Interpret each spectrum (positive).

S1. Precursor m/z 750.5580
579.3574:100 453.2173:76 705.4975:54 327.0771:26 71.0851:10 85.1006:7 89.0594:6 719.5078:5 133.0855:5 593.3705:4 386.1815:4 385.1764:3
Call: Precursor loses C2H7N to 705.4975. Small ions: 89.0594 C4H9O2+, 85.1006 C6H13+, 71.0851 C5H11+. Observed at 679 s.

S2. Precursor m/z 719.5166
453.2177:100[C27H34O4P+] 327.0772:98[C18H16O4P+] 593.3737:63[C37H54O4P+ loss of C9H18] 467.2330:49[C28H36O4P+] 579.3577:40[C36H52O4P+ loss of C10H20] 719.5128:29[precursor] 71.0852:19[C5H11+] 85.1007:18[C6H13+] 57.0693:7[C4H9+]
Call: C46H72O4P+; most likely C46H71O4P as [M+H]+. No structure assigned. Observed at 768 s.

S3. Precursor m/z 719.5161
453.2173:100[C27H34O4P+] 327.0769:88[C18H16O4P+] 593.3730:60[C37H54O4P+ loss of C9H18] 467.2328:46[C28H36O4P+] 579.3574:36[C36H52O4P+ loss of C10H20] 719.5120:24[precursor] 85.1007:20[C6H13+] 71.0851:19[C5H11+] 454.2204:14 594.3755:12 328.0800:8 468.2378:7 580.3602:6 57.0695:6[C4H9+] 104.1064:6
Call: C46H72O4P+; most likely C46H71O4P as [M+H]+. No structure assigned. Observed at 733 s.

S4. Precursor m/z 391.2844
149.0228:100[C8H5O3+] 313.1427:8 345.2010:8 76.9007:7 150.1068:7 83.0320:7 296.3499:6 359.7605:6 189.8681:6 70.0846:6 56.9331:6 121.1480:6 374.8582:6 239.0402:6 386.9761:6 73.9433:6 271.9219:6
Call: C24H39O4+; most likely C24H38O4 as [M+H]+. No structure assigned. Class: Benzene and substituted derivatives. Observed at 944 s.
Candidates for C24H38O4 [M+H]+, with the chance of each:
- Diisooctyl phthalate, CC(C)CCCCCOC(=O)c1ccccc1C(=O)OCCCCCC(C)C (0.06)
- Dioctyl Phthalate, CCCCCCCCOC(=O)c1ccccc1C(=O)OCCCCCCCC (0.05)
- Di-n-2-propylpentylphthalate, CCCC(CCC)COC(=O)c1ccccc1C(=O)OCC(CCC)CCC (0.05)
- not listed (0.84)

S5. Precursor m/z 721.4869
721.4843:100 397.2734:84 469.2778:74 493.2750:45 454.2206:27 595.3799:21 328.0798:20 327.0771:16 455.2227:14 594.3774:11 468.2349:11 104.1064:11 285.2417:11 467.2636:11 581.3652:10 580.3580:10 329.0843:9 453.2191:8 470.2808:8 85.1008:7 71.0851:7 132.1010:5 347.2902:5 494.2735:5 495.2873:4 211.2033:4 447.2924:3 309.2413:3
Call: Small ions: 132.1010 C6H14NO2+, 104.1064 C5H14NO+, 85.1008 C6H13+, 71.0851 C5H11+. Observed at 705 s.

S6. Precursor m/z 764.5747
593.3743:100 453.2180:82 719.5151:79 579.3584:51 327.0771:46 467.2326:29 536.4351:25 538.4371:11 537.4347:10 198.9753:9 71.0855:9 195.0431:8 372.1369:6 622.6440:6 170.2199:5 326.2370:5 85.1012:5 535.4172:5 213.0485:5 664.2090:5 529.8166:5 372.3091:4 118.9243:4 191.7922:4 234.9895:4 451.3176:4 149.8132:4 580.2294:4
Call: Precursor loses C2H7N to 719.5151. Small ions: 85.1012 C6H13+, 71.0855 C5H11+. Observed at 743 s.

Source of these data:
Source given for the study: environmental samples
Acquired on: LTQ Orbitrap Elite
Study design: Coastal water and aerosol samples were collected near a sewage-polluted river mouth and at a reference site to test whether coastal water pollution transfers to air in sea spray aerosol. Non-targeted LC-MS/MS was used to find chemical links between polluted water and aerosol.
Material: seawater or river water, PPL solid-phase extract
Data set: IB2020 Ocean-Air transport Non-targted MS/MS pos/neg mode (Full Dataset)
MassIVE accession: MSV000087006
